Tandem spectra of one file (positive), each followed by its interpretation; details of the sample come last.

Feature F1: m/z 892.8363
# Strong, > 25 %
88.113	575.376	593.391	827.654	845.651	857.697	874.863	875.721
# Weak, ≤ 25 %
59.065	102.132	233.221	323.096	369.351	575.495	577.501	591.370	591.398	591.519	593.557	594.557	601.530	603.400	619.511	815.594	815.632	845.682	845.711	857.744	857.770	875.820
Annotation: Best ion formula, uncertain: C56H110NO6+. A better scan would help confirm this. tR 10.4 min.

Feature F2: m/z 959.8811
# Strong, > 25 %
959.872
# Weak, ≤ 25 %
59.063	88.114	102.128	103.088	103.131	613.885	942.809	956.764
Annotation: Best ion formula, uncertain: C61H116NO6+. What was isolated is the M+1 isotope of that ion. Confidence 0.71. tR 10.5 min.

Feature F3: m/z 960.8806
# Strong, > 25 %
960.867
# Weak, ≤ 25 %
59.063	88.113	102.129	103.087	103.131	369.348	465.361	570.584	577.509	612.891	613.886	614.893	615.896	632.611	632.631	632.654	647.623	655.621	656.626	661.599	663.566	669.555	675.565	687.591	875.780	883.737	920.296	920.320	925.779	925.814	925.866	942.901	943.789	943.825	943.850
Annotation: Best ion formula, uncertain: C61H116NO6+. What was isolated is the M+2 isotope of that ion. tR 10.5 min.

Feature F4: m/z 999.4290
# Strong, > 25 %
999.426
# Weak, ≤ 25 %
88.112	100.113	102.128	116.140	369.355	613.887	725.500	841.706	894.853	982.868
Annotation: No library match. No confident formula. Fragments with one fitting formula: 102.128 C6H16N+, 100.113 C6H14N+, 88.112 C5H14N+. tR 10.5 min.

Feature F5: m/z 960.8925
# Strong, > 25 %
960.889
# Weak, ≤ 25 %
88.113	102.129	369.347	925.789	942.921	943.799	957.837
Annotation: Best ion formula, uncertain: C61H118NO6+. Class: Glycerolipids. Confidence 0.83. tR 10.7 min.

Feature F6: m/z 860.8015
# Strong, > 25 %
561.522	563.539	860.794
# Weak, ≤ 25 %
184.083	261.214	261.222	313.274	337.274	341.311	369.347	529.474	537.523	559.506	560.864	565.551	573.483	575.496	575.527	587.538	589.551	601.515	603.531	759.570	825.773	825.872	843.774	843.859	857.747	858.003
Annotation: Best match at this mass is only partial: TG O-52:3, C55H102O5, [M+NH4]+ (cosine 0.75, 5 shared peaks). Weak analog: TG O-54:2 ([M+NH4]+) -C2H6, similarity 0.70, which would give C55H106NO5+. No confident formula. Neutral losses: NH3 to 843.774. tR 10.8 min.

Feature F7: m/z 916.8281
# Strong, > 25 %
916.828 [precursor]
# Weak, ≤ 25 %
264.267 [C18H34N+]	369.342	559.470 [C36H63O4+]	561.483	573.488 [C37H65O4+]	575.500 [C37H67O4+]	587.502 [C38H67O4+]	589.514	591.527	593.560	601.517 [C39H69O4+]	603.532 [C39H71O4+]	605.549	612.884	614.621 [C42H80NO+]	615.535 [C40H71O4+]	617.548 [C40H73O4+]	619.563 [C40H75O4+]	621.579 [C40H77O4+]	629.544	631.562 [C41H75O4+]	632.629 [C42H82NO2+]	633.573	642.655	643.564 [C42H75O4+]	645.573	657.570	659.593 [C43H79O4+]	856.804	898.893	899.802 [C58H107O6+ (loss of NH3)]	913.873
Annotation: Ion formula C58H110NO6+; adduct and structure open. Class: Glycerolipids. Confidence 0.98. tR 10.9 min.

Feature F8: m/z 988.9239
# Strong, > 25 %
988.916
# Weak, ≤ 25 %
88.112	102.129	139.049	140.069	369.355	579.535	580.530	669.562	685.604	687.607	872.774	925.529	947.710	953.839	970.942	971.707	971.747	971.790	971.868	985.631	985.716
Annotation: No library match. No confident formula. Fragments with one fitting formula: 102.129 C6H16N+, 88.112 C5H14N+. tR 10.9 min.

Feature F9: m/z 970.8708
# Strong, > 25 %
970.875 [precursor]
# Weak, ≤ 25 %
369.351 [C27H45+]	370.355	371.359	559.472 [C36H63O4+]	584.431	587.501 [C38H67O4+]	599.502 [C39H67O4+]	601.516 [C39H69O4+]	671.594 [C44H79O4+]	673.611 [C44H81O4+]	675.625 [C44H83O4+]	685.614 [C45H81O4+]	687.621	697.611	713.642 [C47H85O4+]	935.838 [C62H111O5+ (loss of H2O + NH3)]	952.940	953.842
Annotation: Best ion formula, uncertain: C62H116NO6+. tR 11.1 min.

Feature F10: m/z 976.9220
# Strong, > 25 %
976.920 [precursor]
# Weak, ≤ 25 %
88.113	369.354 [C27H45+]	973.775
Annotation: Best ion formula, uncertain: C62H122NO6+. Confidence 0.53. tR 11.1 min.

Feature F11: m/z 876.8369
# Strong, > 25 %
575.539 [C38H71O3+]	577.518 [C37H69O4+]	577.560 [C38H73O3+]	579.570 [C38H75O3+]	603.531	859.811 [C56H107O5+ (loss of NH3)]
# Weak, ≤ 25 %
88.114	265.261	547.524	561.489	561.509	563.532	575.506	578.515	579.529	589.552 [C39H73O3+]	591.547	591.577	593.582	603.577 [C40H75O3+]	605.566	605.591 [C40H77O3+]	617.536	617.573	617.598	619.581	619.604 [C41H79O3+]	631.595	641.558	859.721	859.763	859.897
Annotation: Ion C56H110NO5+, likely [M+NH4]+ of C56H106O5; structure open. Class: Glycerolipids. A better scan would help confirm this. Confidence 0.86. tR 11.1 min.

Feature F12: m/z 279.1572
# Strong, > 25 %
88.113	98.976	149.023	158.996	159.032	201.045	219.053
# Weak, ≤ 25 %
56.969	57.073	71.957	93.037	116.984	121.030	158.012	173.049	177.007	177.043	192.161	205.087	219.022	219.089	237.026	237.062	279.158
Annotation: Probably not a sample metabolite as such: calcium adduct ion, CaC10H27N2O4+. Confidence 0.73. tR 11.3 min.

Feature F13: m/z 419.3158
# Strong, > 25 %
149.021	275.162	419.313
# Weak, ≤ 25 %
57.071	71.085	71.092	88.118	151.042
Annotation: Ion formula C26H43O4+; adduct and structure open. A better scan would help confirm this. tR 11.4 min.

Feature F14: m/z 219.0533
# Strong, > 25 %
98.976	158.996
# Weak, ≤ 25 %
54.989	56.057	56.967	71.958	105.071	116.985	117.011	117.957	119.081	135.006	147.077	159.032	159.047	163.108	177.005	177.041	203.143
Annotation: Likely metal adduct ion. Confidence 0.60. tR 11.5 min.

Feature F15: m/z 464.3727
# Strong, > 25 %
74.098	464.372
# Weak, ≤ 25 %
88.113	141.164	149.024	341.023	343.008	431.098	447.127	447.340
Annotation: Best ion formula, uncertain: C28H50NO4+. A better scan would help confirm this. tR 11.5 min.

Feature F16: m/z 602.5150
# Strong, > 25 %
88.113 [C5H14N+]	602.516 [precursor]
# Weak, ≤ 25 %
585.428
Annotation: Best ion formula, uncertain: C38H68NO4+. A better scan would help confirm this. Confidence 0.69. tR 11.5 min.

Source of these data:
Source: Rattus norvegicus
Study design: Plasma metabolomics of high and low capacity running rats fed ad libitum or calorie restricted (40%) for one year. Animals were sampled fed or fasted. The aim is to link caloric restriction effects to intrinsic oxidative capacity.
Run details: treatment: caloric restriction 40%; time: 52 weeks of diet; method: reversed phase LC-QTOF; genotype: high capacity runner; feeding state: Fed; material: plasma
Title: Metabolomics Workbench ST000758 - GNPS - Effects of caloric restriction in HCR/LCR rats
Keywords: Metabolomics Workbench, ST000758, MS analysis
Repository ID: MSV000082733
